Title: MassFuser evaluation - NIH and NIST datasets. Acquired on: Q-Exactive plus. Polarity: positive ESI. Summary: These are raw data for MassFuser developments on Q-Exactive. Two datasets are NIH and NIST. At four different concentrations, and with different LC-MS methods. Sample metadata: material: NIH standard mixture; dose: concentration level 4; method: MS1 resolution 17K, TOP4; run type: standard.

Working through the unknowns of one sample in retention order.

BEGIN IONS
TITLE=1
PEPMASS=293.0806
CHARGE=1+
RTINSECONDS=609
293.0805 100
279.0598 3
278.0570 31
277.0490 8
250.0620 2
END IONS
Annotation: Tentatively karanjin, COc1c(-c2ccccc2)oc2c(ccc3occc32)c1=O (C18H12O4, [M+H]+). Estimated probability 0.53.
Annotated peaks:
277.0490 C17H9O4+ (loss of CH4)
278.0570 C17H10O4+•
293.0805 C18H13O4+ precursor
Possible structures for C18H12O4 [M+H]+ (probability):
karanjin, COc1c(-c2ccccc2)oc2c(ccc3occc32)c1=O: 0.53
7-methoxy-8-phenylfuro[3,2-h]chromen-6-one, COc1c(-c2ccccc2)oc2c(ccc3ccoc32)c1=O: 0.13
Ponganone XI, COc1c(-c2ccccc2)oc2cc3occc3cc2c1=O: 0.09
CCc1c(C2=C=CC=C2)oc2c(cc(O)c3occc32)c1=O (in silico): 0.04
other: 0.21

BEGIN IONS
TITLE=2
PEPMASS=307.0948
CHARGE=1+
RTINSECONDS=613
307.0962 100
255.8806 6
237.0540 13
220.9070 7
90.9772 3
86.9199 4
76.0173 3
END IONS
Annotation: Ion formula probably C17H16NaO4+.

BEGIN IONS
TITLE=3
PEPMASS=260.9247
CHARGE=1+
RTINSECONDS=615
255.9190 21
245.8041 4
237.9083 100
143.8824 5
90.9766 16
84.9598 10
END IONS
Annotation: Likely inorganic or metal-containing ion. Estimated probability 0.80.
